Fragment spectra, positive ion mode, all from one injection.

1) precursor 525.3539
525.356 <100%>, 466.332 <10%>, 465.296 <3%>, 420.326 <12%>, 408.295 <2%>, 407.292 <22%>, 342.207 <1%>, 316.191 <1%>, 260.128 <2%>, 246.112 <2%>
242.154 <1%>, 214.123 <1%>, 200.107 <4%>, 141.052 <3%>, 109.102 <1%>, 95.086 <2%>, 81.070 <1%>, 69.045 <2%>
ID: Ion formula probably C31H50NaO5+. Retention time: 332 s.

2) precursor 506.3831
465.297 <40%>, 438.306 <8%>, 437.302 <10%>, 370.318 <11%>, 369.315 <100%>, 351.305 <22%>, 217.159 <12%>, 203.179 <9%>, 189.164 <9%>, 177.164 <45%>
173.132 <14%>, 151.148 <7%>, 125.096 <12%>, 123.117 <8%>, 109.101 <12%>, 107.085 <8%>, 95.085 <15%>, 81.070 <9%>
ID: Ion formula probably C30H52NO5+. Retention time: 338 s.
Annotated peaks: m/z 81.070 C6H9+; m/z 95.085 C7H11+; m/z 107.085 C8H11+; m/z 109.101 C8H13+; m/z 123.117 C9H15+; m/z 125.096 C8H13O+; m/z 151.148 C11H19+; m/z 173.132 C13H17+; m/z 177.164 C13H21+; m/z 189.164 C14H21+; m/z 203.179 C15H23+; m/z 217.159 C15H21O+; m/z 369.315 C26H41O+

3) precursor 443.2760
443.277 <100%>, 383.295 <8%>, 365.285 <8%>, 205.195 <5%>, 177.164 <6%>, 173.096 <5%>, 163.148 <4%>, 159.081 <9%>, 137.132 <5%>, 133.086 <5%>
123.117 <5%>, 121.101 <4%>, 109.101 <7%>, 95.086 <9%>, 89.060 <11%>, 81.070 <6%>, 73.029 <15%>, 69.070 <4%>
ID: Ion formula probably C25H40NaO5+. This scan alone may not settle the call. Retention time: 310 s.
Annotated peaks: m/z 69.070 C5H9+; m/z 73.029 C3H5O2+; m/z 81.070 C6H9+; m/z 95.086 C7H11+; m/z 109.101 C8H13+; m/z 121.101 C9H13+; m/z 123.117 C9H15+; m/z 137.132 C10H17+; m/z 159.081 C11H11O+; m/z 163.148 C12H19+; m/z 173.096 C12H13O+; m/z 177.164 C13H21+; m/z 205.195 C15H25+; m/z 443.277 precursor

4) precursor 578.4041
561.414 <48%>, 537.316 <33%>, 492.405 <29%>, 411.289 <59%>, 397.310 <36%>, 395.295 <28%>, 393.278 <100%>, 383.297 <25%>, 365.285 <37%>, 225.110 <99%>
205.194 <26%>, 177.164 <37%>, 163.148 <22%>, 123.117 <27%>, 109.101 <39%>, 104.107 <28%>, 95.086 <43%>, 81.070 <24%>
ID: Precursor loses C3H2O3 to 492.405. Small ions: 163.148 C12H19+, 123.117 C9H15+, 109.101 C8H13+, 104.107 C5H14NO+, 95.086 C7H11+, 81.070 C6H9+. Possible markers: 104.107 (choline). Retention time: 307 s.

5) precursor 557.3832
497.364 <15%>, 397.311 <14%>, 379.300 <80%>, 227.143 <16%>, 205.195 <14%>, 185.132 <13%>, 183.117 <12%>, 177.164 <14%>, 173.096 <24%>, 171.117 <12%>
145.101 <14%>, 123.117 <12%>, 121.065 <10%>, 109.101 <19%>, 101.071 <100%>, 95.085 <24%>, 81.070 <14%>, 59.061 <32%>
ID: Ion formula probably C34H53O6+. Retention time: 331 s.
Annotated peaks: m/z 81.070 C6H9+; m/z 95.085 C7H11+; m/z 109.101 C8H13+; m/z 121.065 C8H9O+; m/z 123.117 C9H15+; m/z 145.101 C11H13+; m/z 171.117 C13H15+; m/z 173.096 C12H13O+; m/z 177.164 C13H21+; m/z 183.117 C14H15+; m/z 185.132 C14H17+; m/z 205.195 C15H25+; m/z 227.143 C16H19O+; m/z 379.300 C27H39O+; m/z 397.311 C27H41O2+; m/z 497.364 C32H49O4+

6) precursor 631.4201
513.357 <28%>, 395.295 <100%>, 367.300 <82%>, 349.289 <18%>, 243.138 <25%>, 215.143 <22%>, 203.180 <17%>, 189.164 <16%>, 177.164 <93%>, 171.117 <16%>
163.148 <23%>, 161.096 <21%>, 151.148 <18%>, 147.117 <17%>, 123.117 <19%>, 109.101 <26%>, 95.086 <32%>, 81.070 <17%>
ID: Ion formula probably C37H59O8+. Retention time: 314 s.
Annotated peaks: m/z 81.070 C6H9+; m/z 95.086 C7H11+; m/z 109.101 C8H13+; m/z 123.117 C9H15+; m/z 147.117 C11H15+; m/z 151.148 C11H19+; m/z 161.096 C11H13O+; m/z 163.148 C12H19+; m/z 171.117 C13H15+; m/z 177.164 C13H21+; m/z 189.164 C14H21+; m/z 203.180 C15H23+; m/z 215.143 C15H19O+; m/z 243.138 C16H19O2+; m/z 349.289 C26H37+; m/z 367.300 C26H39O+; m/z 395.295 C27H39O2+; m/z 513.357 C32H49O5+

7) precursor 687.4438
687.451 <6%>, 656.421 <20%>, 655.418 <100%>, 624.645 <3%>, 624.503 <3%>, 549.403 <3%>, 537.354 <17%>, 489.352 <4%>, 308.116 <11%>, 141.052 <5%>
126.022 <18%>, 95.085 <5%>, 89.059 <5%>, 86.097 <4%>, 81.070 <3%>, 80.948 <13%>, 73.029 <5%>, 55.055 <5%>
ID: Precursor loses CH4O to 655.418. Small ions: 89.059 C4H9O2+. Retention time: 330 s.

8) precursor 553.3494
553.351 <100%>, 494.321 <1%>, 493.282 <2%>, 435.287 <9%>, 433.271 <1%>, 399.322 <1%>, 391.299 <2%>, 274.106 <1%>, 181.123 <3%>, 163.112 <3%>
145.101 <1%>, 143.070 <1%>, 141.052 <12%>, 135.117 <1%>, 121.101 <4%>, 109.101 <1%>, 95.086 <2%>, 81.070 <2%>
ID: Ion C32H50NaO6+, likely [M+Na]+ of C32H50O6; structure open. Retention time: 323 s.
Ranked candidates for C32H50O6 [M+Na]+: Phyllactone A, CCC(O)CC(=O)OC1CC2C3(C)CCCC(C)(CC)C3CCC2(C)C2CC(O)C3=C(C(=O)OC3C)C12C 0.36; CCC(O)CC(=O)OC1CC2C3(C)CCC4C(C)(CC)CCCC4(C)C3CC(=O)C2(C)C(C=O)C1C(C)=O 0.09; none of these 0.55
Annotated peaks: m/z 81.070 C6H9+; m/z 95.086 C7H11+; m/z 109.101 C8H13+; m/z 121.101 C9H13+; m/z 135.117 C10H15+; m/z 141.052 C5H10NaO3+; m/z 143.070 C7H11O3+; m/z 145.101 C11H13+; m/z 163.112 C11H15O+; m/z 181.123 C11H17O2+; m/z 391.299 C28H39O+; m/z 399.322 C25H44NaO2+; m/z 433.271 C27H38NaO3+; m/z 435.287 C27H40NaO3+; m/z 553.351 precursor

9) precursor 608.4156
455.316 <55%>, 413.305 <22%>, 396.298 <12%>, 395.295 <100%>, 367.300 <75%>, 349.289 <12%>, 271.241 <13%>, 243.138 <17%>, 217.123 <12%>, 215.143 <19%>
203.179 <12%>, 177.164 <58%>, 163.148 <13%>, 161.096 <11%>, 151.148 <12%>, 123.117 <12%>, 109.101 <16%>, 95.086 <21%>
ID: Ion C34H58NO8+, likely [M+NH4]+ of C34H54O8; structure open. Retention time: 320 s.
Annotated peaks: m/z 95.086 C7H11+; m/z 109.101 C8H13+; m/z 123.117 C9H15+; m/z 151.148 C11H19+; m/z 161.096 C11H13O+; m/z 163.148 C12H19+; m/z 177.164 C13H21+; m/z 203.179 C15H23+; m/z 215.143 C15H19O+; m/z 217.123 C14H17O2+; m/z 243.138 C16H19O2+; m/z 271.241 C20H31+; m/z 367.300 C26H39O+; m/z 413.305 C27H41O3+

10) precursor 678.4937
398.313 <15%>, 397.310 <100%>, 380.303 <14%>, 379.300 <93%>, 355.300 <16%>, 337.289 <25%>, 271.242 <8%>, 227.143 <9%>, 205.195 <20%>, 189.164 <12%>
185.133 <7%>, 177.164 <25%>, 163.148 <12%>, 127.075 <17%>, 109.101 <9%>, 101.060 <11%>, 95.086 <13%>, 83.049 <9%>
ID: Small ions: 163.148 C12H19+, 127.075 C7H11O2+, 109.101 C8H13+, 101.060 C5H9O2+, 95.086 C7H11+, 83.049 C5H7O+. Retention time: 325 s.

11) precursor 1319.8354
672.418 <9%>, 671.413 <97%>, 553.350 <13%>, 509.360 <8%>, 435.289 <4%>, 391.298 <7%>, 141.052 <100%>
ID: Ion formula probably C74H120NaO18+. Much of the strong signal is not assigned to this ion. Retention time: 315 s.

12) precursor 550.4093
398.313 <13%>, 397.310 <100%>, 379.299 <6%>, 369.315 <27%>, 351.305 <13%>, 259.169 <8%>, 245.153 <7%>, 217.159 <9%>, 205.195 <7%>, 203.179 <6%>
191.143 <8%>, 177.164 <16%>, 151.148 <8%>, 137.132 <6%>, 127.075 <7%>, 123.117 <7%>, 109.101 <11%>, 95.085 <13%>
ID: Ion C32H56NO6+, likely [M+NH4]+ of C32H52O6; structure open. Much of the strong signal is not assigned to this ion. Retention time: 337 s.

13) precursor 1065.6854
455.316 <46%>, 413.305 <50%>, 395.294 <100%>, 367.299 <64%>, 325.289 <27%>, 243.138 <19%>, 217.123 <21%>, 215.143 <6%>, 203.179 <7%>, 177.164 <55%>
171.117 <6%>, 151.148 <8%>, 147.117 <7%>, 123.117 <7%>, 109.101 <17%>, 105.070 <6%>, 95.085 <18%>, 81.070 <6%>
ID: Ion formula probably C62H97O14+. Retention time: 308 s.
Annotated peaks: m/z 81.070 C6H9+; m/z 95.085 C7H11+; m/z 105.070 C8H9+; m/z 109.101 C8H13+; m/z 123.117 C9H15+; m/z 147.117 C11H15+; m/z 151.148 C11H19+; m/z 171.117 C13H15+; m/z 177.164 C13H21+; m/z 203.179 C15H23+; m/z 215.143 C15H19O+; m/z 217.123 C14H17O2+; m/z 243.138 C16H19O2+; m/z 325.289 C24H37+; m/z 367.299 C26H39O+; m/z 395.294 C27H39O2+; m/z 413.305 C27H41O3+; m/z 455.316 C29H43O4+

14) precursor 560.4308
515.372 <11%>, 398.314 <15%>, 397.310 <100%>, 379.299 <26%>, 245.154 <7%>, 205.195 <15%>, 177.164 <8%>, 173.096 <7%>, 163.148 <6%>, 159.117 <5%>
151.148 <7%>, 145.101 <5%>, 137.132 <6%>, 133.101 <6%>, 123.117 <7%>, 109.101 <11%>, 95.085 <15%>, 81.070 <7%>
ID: Ion formula probably C34H58NO5+. This ion alone may not settle the call. Retention time: 337 s.
Annotated peaks: m/z 81.070 C6H9+; m/z 95.085 C7H11+; m/z 109.101 C8H13+; m/z 123.117 C9H15+; m/z 133.101 C10H13+; m/z 137.132 C10H17+; m/z 145.101 C11H13+; m/z 151.148 C11H19+; m/z 159.117 C12H15+; m/z 163.148 C12H19+; m/z 173.096 C12H13O+; m/z 177.164 C13H21+; m/z 205.195 C15H25+; m/z 245.154 C16H21O2+; m/z 397.310 C27H41O2+; m/z 515.372 C32H51O5+

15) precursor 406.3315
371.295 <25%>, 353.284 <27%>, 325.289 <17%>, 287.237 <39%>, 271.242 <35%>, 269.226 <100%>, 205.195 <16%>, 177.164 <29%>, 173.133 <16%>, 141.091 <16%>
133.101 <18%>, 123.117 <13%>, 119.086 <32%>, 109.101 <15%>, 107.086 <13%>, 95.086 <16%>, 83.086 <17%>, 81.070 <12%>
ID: Ion formula probably C25H44NO3+. Retention time: 316 s.
Annotated peaks: m/z 81.070 C6H9+; m/z 83.086 C6H11+; m/z 95.086 C7H11+; m/z 107.086 C8H11+; m/z 109.101 C8H13+; m/z 119.086 C9H11+; m/z 123.117 C9H15+; m/z 133.101 C10H13+; m/z 141.091 C8H13O2+; m/z 173.133 C13H17+; m/z 177.164 C13H21+; m/z 205.195 C15H25+; m/z 271.242 C20H31+; m/z 287.237 C20H31O+; m/z 325.289 C24H37+; m/z 353.284 C25H37O+; m/z 371.295 C25H39O2+

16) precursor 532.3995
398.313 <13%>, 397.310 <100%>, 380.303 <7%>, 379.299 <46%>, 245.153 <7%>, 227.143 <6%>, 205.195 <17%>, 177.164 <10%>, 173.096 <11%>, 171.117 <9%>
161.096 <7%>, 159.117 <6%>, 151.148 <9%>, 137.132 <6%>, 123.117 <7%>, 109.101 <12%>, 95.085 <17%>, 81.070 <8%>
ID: Ion formula probably C32H54NO5+. Retention time: 339 s.
Annotated peaks: m/z 81.070 C6H9+; m/z 95.085 C7H11+; m/z 109.101 C8H13+; m/z 123.117 C9H15+; m/z 137.132 C10H17+; m/z 151.148 C11H19+; m/z 159.117 C12H15+; m/z 161.096 C11H13O+; m/z 171.117 C13H15+; m/z 173.096 C12H13O+; m/z 177.164 C13H21+; m/z 205.195 C15H25+; m/z 227.143 C16H19O+; m/z 245.153 C16H21O2+; m/z 397.310 C27H41O2+

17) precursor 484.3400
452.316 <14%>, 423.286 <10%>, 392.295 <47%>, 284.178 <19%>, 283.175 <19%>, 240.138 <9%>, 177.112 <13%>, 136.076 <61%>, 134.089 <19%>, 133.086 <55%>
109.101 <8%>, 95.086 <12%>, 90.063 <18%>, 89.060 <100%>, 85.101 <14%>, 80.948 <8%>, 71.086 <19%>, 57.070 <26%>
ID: Precursor loses CH4O to 452.316. Small ions: 136.076 C8H10NO+, 133.086 C6H13O3+, 109.101 C8H13+, 95.086 C7H11+, 89.060 C4H9O2+, 85.101 C6H13+, 71.086 C5H11+, 57.070 C4H9+. Possible markers: 136.076 (tyrosine immonium), 133.086 (polyethylene glycol unit), 89.060 (polyethylene glycol unit). Retention time: 304 s.

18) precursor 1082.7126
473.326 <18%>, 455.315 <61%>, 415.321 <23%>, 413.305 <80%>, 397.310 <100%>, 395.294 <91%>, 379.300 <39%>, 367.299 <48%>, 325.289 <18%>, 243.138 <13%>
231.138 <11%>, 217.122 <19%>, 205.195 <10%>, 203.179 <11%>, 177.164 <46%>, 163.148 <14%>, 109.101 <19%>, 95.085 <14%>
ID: Ion C62H100NO14+, likely [2M+NH4]+ of C31H48O7; structure open. This ion alone may not settle the call. Retention time: 308 s.
Annotated peaks: m/z 95.085 C7H11+; m/z 109.101 C8H13+; m/z 163.148 C12H19+; m/z 177.164 C13H21+; m/z 203.179 C15H23+; m/z 205.195 C15H25+; m/z 217.122 C14H17O2+; m/z 231.138 C15H19O2+; m/z 243.138 C16H19O2+; m/z 325.289 C24H37+; m/z 367.299 C26H39O+; m/z 379.300 C27H39O+; m/z 395.294 C27H39O2+; m/z 397.310 C27H41O2+; m/z 413.305 C27H41O3+; m/z 415.321 C27H43O3+; m/z 455.315 C29H43O4+; m/z 473.326 C29H45O5+

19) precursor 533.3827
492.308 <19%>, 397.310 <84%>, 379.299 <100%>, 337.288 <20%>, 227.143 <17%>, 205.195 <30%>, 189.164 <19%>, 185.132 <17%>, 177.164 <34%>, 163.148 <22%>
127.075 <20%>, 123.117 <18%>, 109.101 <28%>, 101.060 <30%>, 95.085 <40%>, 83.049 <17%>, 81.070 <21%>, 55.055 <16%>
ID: The ion is C32H53O6+. Retention time: 300 s.
Annotated peaks: m/z 55.055 C4H7+; m/z 81.070 C6H9+; m/z 83.049 C5H7O+; m/z 95.085 C7H11+; m/z 101.060 C5H9O2+; m/z 109.101 C8H13+; m/z 123.117 C9H15+; m/z 127.075 C7H11O2+; m/z 163.148 C12H19+; m/z 177.164 C13H21+; m/z 185.132 C14H17+; m/z 189.164 C14H21+; m/z 205.195 C15H25+; m/z 227.143 C16H19O+; m/z 337.288 C25H37+; m/z 397.310 C27H41O2+

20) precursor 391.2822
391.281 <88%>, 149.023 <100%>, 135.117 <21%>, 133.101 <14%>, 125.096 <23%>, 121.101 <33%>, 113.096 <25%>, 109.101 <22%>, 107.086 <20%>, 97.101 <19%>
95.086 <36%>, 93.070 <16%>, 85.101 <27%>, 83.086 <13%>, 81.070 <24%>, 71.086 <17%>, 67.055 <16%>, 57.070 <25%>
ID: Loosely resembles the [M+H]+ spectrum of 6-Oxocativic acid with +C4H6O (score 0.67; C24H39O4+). Formula candidates: C24H39O4+, score 0.52. If C24H39O4+: fragments: 149.023 C8H5O3+, 135.117 C10H15+, 133.101 C10H13+, 125.096 C8H13O+, 121.101 C9H13+, 113.096 C7H13O+, 109.101 C8H13+, 107.086 C8H11+, 97.101 C7H13+, 95.086 C7H11+, 93.070 C7H9+, 85.101 C6H13+, 83.086 C6H11+, 81.070 C6H9+, 71.086 C5H11+, 67.055 C5H7+, 57.070 C4H9+. Retention time: 313 s.

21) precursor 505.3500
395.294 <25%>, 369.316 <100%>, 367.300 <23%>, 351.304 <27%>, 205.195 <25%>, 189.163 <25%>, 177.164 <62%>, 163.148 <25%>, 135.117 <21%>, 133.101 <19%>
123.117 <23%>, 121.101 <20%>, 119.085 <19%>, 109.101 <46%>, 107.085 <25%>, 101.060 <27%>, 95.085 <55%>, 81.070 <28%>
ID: Ion formula probably C30H49O6+. Retention time: 302 s.
Annotated peaks: m/z 81.070 C6H9+; m/z 95.085 C7H11+; m/z 101.060 C5H9O2+; m/z 107.085 C8H11+; m/z 109.101 C8H13+; m/z 119.085 C9H11+; m/z 121.101 C9H13+; m/z 123.117 C9H15+; m/z 133.101 C10H13+; m/z 135.117 C10H15+; m/z 163.148 C12H19+; m/z 177.164 C13H21+; m/z 189.163 C14H21+; m/z 205.195 C15H25+; m/z 351.304 C26H39+; m/z 367.300 C26H39O+; m/z 369.316 C26H41O+; m/z 395.294 C27H39O2+

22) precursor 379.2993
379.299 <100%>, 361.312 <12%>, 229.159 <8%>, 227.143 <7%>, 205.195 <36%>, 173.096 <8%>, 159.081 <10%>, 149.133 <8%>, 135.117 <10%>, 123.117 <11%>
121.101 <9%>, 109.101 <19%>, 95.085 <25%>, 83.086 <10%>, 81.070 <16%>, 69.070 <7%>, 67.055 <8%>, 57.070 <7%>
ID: Ion formula probably C27H39O+. Possibly formed in the source. Retention time: 301 s.
Annotated peaks: m/z 57.070 C4H9+; m/z 67.055 C5H7+; m/z 69.070 C5H9+; m/z 81.070 C6H9+; m/z 83.086 C6H11+; m/z 95.085 C7H11+; m/z 109.101 C8H13+; m/z 121.101 C9H13+; m/z 123.117 C9H15+; m/z 135.117 C10H15+; m/z 149.133 C11H17+; m/z 159.081 C11H11O+; m/z 173.096 C12H13O+; m/z 205.195 C15H25+; m/z 227.143 C16H19O+; m/z 229.159 C16H21O+; m/z 379.299 precursor

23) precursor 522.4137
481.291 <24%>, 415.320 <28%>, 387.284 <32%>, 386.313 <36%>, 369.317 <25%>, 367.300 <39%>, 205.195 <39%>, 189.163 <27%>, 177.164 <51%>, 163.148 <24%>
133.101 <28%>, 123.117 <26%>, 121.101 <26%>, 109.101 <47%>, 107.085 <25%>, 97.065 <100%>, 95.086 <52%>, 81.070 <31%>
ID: Ion C31H56NO5+, likely [M+NH4]+ of C31H52O5; structure open. This scan alone may not settle the call. Retention time: 304 s.
Annotated peaks: m/z 81.070 C6H9+; m/z 95.086 C7H11+; m/z 97.065 C6H9O+; m/z 107.085 C8H11+; m/z 109.101 C8H13+; m/z 121.101 C9H13+; m/z 123.117 C9H15+; m/z 133.101 C10H13+; m/z 163.148 C12H19+; m/z 177.164 C13H21+; m/z 189.163 C14H21+; m/z 205.195 C15H25+

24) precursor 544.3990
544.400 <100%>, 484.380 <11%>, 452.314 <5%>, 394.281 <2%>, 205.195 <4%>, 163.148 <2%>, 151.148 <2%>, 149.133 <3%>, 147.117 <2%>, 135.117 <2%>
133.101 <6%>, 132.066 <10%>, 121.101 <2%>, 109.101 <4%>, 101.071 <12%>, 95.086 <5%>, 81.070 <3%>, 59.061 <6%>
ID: Ion C33H54NO5+, likely [M+H]+ of C33H53NO5; structure open. Retention time: 326 s.
Annotated peaks: m/z 81.070 C6H9+; m/z 95.086 C7H11+; m/z 109.101 C8H13+; m/z 121.101 C9H13+; m/z 132.066 C5H10NO3+; m/z 133.101 C10H13+; m/z 135.117 C10H15+; m/z 147.117 C11H15+; m/z 149.133 C11H17+; m/z 151.148 C11H19+; m/z 163.148 C12H19+; m/z 205.195 C15H25+; m/z 484.380 C31H50NO3+; m/z 544.400 precursor

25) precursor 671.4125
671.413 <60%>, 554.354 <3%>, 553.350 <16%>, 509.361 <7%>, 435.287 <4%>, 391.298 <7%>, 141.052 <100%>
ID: Ion formula probably C37H60NaO9+. Retention time: 314 s.
Annotated peaks: m/z 141.052 C5H10NaO3+; m/z 509.361 C31H50NaO4+; m/z 671.413 precursor

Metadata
Source given for the study: environmental samples
MS platform: Q Exactive
Preparation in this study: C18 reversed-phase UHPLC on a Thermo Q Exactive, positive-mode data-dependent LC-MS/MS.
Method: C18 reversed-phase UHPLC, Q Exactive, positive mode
Dataset: EMP 500 Metabolomics
